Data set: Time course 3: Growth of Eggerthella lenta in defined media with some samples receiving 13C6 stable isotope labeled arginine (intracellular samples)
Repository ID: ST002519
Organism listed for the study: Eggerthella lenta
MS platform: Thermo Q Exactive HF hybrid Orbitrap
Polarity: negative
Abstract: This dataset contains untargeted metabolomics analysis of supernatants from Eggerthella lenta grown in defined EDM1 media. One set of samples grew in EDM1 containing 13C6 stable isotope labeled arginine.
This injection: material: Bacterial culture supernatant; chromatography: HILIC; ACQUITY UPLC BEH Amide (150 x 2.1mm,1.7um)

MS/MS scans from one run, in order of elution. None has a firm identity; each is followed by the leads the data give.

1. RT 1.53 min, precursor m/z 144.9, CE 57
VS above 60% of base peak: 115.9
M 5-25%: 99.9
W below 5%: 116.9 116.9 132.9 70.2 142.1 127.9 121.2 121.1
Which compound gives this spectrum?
Reads as inorganic or metal-containing ion. A better scan would help confirm this.

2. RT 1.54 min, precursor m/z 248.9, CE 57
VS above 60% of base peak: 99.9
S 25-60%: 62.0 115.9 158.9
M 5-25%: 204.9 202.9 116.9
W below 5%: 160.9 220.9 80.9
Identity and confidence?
Reads as inorganic or metal-containing ion. A better scan would help confirm this.

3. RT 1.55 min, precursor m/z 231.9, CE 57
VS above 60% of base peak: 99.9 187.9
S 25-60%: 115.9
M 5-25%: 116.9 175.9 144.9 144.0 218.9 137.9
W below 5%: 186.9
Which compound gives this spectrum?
Reads as inorganic or metal-containing ion. A better scan would help confirm this.

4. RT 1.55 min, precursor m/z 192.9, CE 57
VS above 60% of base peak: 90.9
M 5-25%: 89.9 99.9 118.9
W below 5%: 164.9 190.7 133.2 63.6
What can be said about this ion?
Reads as inorganic or metal-containing ion. A better scan would help confirm this.

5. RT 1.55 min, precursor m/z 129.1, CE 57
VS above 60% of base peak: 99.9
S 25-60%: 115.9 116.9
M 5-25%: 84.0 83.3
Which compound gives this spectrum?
The ion is C6H9O3-. A better scan would help confirm this.

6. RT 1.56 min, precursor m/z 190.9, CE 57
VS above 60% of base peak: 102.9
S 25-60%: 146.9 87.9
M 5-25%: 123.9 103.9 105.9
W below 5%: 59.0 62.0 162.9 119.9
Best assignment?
Reads as inorganic or metal-containing ion. A better scan would help confirm this.

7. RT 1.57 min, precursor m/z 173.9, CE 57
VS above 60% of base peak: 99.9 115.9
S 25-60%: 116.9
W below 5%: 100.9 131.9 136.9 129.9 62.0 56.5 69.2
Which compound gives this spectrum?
Reads as metal adduct ion. A better scan would help confirm this.

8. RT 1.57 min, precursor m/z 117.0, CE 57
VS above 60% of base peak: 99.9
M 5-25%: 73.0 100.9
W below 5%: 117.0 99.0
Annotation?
Best ion formula, uncertain: C4H5O4-. A better scan would help confirm this. The spectrum may be mixed.

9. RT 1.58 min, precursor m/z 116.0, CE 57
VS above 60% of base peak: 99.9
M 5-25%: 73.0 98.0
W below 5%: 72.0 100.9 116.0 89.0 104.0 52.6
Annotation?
The ion is C4H6NO3-. A better scan would help confirm this. The spectrum may be mixed.

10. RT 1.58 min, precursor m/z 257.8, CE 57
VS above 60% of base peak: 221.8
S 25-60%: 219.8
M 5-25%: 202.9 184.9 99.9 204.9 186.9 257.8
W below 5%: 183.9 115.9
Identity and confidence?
Reads as inorganic or metal-containing ion. A better scan would help confirm this.

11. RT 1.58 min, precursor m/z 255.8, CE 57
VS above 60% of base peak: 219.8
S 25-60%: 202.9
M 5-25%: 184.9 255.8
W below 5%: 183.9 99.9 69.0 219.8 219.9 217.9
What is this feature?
Reads as inorganic or metal-containing ion. A better scan would help confirm this.

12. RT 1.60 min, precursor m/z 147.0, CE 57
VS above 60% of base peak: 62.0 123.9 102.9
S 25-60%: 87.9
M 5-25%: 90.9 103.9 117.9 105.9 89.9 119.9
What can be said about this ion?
Reads as inorganic or metal-containing ion. A better scan would help confirm this. The spectrum may be mixed.

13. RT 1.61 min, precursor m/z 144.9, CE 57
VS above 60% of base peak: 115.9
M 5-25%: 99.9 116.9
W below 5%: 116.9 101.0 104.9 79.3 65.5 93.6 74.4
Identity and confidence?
Reads as inorganic or metal-containing ion. A better scan would help confirm this.

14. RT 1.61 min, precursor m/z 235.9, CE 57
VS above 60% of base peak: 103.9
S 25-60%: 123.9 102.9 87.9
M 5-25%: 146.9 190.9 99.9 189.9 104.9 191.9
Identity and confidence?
Reads as inorganic or metal-containing ion. A better scan would help confirm this.

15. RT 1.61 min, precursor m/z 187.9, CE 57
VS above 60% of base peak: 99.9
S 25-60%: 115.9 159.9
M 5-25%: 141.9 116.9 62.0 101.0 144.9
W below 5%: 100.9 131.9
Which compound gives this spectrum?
Reads as inorganic or metal-containing ion. A better scan would help confirm this.
